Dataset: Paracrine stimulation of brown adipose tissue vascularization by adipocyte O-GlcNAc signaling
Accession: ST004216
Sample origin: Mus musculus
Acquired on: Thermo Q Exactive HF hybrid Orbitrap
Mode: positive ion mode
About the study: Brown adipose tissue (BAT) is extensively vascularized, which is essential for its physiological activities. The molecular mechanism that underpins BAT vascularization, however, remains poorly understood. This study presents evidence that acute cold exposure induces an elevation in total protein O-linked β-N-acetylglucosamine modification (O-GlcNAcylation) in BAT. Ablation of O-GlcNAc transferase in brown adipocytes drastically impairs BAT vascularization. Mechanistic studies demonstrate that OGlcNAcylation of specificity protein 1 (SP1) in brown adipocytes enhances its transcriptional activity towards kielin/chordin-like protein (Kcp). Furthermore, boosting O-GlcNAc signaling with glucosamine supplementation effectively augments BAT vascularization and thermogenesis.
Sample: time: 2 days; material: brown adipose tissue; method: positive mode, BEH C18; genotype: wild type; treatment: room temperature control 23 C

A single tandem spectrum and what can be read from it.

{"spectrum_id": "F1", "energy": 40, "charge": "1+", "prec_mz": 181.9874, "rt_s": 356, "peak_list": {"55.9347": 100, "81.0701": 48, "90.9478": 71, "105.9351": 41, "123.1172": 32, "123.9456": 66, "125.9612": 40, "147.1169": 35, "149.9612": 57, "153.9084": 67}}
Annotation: Likely inorganic or metal-containing ion. (p = 0.80)
